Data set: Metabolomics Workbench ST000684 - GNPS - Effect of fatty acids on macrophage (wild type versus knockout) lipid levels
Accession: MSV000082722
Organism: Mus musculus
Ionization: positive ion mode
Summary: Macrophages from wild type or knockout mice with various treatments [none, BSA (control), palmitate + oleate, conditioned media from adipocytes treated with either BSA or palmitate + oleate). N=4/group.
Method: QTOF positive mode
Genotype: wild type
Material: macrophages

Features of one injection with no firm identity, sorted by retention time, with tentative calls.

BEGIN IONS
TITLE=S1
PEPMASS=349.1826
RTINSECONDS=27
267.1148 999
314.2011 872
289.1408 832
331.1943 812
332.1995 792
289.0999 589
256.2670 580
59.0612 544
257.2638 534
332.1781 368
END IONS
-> Small ions: 59.0612 C2H7N2+.

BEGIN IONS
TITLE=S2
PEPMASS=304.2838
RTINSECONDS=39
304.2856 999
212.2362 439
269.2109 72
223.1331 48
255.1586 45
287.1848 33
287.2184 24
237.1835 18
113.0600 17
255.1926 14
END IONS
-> Formula candidates: C17H38NO3+ (34% of fragment height).

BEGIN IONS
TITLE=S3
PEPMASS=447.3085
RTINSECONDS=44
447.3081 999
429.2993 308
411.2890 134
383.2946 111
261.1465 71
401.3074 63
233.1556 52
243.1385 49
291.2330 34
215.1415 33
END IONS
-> Mass differences fit H2O to 429.2993, 2 H2O to 411.2890, CH2O2 + H2O to 383.2946. Best ion formula, uncertain: C27H43O5+. A better scan would help confirm this. (p = 0.66)

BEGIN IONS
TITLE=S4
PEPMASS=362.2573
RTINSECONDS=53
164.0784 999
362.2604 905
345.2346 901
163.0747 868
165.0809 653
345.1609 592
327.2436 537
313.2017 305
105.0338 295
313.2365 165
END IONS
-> Unassigned.

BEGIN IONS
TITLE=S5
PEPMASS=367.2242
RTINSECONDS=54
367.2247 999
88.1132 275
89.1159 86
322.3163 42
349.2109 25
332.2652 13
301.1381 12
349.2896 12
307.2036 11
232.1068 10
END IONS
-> Best ion formula, uncertain: C22H32NaO3+. Another ion of the same compound would help confirm this.

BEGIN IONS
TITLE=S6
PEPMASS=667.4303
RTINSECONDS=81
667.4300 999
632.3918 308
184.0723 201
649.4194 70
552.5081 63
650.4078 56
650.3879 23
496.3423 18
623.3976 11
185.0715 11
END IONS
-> Mass differences fit H2O to 649.4194, H2O + NH3 to 632.3918. Formula candidates: C39H59N2O7+ (79% of fragment height).

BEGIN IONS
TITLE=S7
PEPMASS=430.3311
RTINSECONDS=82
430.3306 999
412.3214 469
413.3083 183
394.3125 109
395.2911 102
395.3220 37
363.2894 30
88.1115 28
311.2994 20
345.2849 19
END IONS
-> Mass differences fit H2O to 412.3214. Small ions: 88.1115 C5H14N+.

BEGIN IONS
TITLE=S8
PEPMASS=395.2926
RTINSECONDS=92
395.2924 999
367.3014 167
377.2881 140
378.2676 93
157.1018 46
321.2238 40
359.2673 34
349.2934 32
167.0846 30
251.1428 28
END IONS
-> Best ion formula, uncertain: C27H39O2+. A better scan would help confirm this.

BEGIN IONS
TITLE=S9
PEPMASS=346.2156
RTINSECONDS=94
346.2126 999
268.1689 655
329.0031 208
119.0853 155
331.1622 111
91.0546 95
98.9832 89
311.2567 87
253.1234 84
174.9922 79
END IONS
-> Mass differences fit C6H6 to 268.1689. [M+H]+ of C24H27NO, probably 2-amino-4,6-bis(2-phenylpropan-2-yl)phenol, CC(C)(c1ccccc1)c1cc(N)c(O)c(C(C)(C)c2ccccc2)c1.

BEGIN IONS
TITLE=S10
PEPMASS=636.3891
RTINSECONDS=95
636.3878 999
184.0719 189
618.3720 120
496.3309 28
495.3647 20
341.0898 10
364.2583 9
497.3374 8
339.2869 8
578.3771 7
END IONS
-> Best ion formula, uncertain: C31H59NO10P+. Likely class: Glycerophospholipids. (p = 0.82)

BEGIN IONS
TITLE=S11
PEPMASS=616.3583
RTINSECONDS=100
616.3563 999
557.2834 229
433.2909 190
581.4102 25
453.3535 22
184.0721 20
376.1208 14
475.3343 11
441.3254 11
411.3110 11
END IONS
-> Mass differences fit C3H9N to 557.2834. A weak lead: PC 21:1;O, C29H56NO9P, [M+Na]+. (p = 0.54)

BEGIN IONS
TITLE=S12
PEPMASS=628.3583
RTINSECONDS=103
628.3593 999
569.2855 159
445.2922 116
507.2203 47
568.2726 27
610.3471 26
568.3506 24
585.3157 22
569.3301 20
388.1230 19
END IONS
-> Mass differences fit H2O to 610.3471, C3H9N to 569.2855. Formula candidates: C34H50N3O8+ (68% of fragment height).

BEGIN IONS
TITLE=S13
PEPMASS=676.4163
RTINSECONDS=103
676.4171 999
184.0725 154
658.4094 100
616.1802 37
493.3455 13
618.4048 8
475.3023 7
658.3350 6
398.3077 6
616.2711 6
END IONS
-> Formula candidates: C41H58NO7+ (64% of fragment height); C36H58N3O9+ (64% of fragment height).

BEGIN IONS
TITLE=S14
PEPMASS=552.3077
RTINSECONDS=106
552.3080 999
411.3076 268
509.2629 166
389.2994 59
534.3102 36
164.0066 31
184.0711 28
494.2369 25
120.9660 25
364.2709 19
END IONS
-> Best ion formula, uncertain: C27H48NNaO7P+.

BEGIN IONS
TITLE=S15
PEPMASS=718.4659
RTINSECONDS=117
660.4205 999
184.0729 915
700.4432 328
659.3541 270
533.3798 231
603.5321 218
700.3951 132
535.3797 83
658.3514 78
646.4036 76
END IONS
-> Ion C37H69NO10P+, likely [M+H]+ of C37H68NO10P; structure open. (p = 0.73)

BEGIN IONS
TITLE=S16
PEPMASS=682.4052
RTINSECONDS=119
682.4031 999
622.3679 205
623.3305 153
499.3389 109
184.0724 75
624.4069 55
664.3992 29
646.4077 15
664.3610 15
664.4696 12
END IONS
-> Mass differences fit C3H9N to 623.3305. Best ion formula, uncertain: C34H62NNaO9P+. Another ion of the same compound would help confirm this. (p = 0.73)

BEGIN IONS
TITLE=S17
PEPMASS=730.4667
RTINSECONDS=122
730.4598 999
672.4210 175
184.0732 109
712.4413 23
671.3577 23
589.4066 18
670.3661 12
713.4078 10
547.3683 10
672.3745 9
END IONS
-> A weak lead: PS 32:3, C38H68NO10P, [M+H]+. (p = 0.69)

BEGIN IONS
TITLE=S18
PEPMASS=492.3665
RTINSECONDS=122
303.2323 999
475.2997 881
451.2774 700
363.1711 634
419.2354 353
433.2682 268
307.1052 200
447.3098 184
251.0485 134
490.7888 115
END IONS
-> Mass differences fit C2H7N to 447.3098.

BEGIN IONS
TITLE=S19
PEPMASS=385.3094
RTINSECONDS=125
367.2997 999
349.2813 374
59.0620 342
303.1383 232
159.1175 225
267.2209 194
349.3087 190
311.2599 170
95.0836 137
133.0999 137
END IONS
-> Mass differences fit H2O to 367.2997. Best ion formula, uncertain: C26H41O2+.

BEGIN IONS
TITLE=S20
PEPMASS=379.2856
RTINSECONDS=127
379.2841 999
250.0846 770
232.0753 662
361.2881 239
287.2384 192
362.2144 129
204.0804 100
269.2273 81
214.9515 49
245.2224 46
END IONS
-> Ion formula C23H39O4+; adduct and structure open. A better scan would help confirm this. Some main peaks are unassigned, so the spectrum may be mixed.

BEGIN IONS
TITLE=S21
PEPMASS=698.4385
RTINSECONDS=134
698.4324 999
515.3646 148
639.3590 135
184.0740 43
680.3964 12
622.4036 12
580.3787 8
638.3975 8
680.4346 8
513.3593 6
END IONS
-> Ion C35H66NNaO9P+, likely [M+Na]+ of C35H66NO9P; structure open. Likely class: Glycerophospholipids. (p = 0.78)

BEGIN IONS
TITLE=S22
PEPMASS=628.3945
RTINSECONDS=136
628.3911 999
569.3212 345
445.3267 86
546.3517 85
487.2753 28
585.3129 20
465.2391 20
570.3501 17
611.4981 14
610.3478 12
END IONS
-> Mass differences fit C3H9N to 569.3212. Likely the lipid PC 23:1 (C31H60NO8P, [M+Na]+). (p = 0.84)

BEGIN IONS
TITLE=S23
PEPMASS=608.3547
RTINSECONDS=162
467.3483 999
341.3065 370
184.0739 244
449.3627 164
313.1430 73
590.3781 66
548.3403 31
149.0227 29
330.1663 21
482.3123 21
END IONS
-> Formula candidates: C29H55NO10P+ (87% of fragment height).

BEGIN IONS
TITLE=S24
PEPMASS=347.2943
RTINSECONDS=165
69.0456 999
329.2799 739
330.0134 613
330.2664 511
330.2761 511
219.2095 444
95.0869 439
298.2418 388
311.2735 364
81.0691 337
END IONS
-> Mass differences fit NH3 to 330.2664, 2 H2O to 311.2735. Small ions: 69.0456 C3H5N2+.

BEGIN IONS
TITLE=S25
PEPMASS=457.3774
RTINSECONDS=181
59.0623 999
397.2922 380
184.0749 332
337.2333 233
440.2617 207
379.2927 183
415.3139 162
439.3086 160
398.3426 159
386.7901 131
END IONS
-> No annotation.

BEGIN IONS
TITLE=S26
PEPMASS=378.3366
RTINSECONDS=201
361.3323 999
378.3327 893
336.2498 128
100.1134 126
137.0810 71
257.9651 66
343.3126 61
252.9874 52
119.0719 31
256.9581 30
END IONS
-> Formula candidates: C24H44NO2+ (34% of fragment height).

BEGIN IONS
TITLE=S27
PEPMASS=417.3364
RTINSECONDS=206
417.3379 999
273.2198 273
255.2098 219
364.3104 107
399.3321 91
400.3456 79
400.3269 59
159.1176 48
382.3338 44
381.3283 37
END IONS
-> Ion C27H45O3+, likely [M+H]+ of C27H44O3; structure open. (p = 0.81).
Possible structures for C27H44O3 [M+H]+ (probability): CC1CCC2(OC1)OC1CC3C4CCC5CCC(O)CC5(C)C4CCC3(C)C1C2C 0.15; Tigogenin, CC1CCC2(OC1)OC1CC3C4CCC5CC(O)CCC5(C)C4CCC3(C)C1C2C 0.14; CC1=C(CCC(C)CO)OC2CC3C4CCC5CC(O)CCC5(C)C4CCC3(C)C12 0.07; CC1CCC2(OC1)OC1CC3C4CCC5C(O)CCCC5(C)C4CCC3(C)C1C2C 0.06; CC1CCC2(OC1)OC1CC3C4CCC5CCCCC5(CO)C4CCC3(C)C1C2C 0.04; other 0.54

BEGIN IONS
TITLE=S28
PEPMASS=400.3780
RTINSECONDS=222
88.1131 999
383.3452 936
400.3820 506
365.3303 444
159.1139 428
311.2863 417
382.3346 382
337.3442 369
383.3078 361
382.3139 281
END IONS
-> Best ion formula, uncertain: C24H50NO3+.

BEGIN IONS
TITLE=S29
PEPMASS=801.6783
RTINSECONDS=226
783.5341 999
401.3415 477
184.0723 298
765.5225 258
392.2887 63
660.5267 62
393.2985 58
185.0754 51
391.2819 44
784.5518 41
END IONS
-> Best ion formula, uncertain: C54H89O4+. Another ion of the same compound would help confirm this.

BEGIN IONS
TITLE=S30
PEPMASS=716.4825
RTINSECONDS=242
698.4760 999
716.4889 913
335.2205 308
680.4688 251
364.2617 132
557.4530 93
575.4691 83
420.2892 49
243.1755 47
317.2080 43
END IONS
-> Formula candidates: C36H72NNaO9P+ (91% of fragment height).

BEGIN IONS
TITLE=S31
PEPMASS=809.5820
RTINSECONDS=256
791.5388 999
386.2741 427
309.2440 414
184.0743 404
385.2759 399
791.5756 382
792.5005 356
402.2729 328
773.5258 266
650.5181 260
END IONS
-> Mass differences fit H2O to 791.5756. Best ion formula, uncertain: C45H82N2O8P+.

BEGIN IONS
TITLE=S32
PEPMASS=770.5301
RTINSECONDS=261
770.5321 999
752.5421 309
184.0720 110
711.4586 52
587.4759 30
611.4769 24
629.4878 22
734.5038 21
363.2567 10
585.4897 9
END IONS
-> Mass differences fit C3H9N to 711.4586. Best ion formula, uncertain: C42H77NO9P+.

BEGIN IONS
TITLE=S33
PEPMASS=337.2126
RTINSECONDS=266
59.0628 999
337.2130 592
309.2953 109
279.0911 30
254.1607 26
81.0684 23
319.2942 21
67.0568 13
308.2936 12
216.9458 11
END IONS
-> Ion formula C18H29N2O4+; adduct and structure open. Another ion of the same compound would help confirm this. Some main peaks are unassigned, so the spectrum may be mixed.

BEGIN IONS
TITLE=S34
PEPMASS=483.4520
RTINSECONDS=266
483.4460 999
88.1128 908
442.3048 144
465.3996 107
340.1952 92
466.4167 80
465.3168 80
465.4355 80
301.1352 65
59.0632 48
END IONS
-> Small ions: 88.1128 C5H14N+. Formula candidates: C29H59N2O3+ (31% of fragment height).
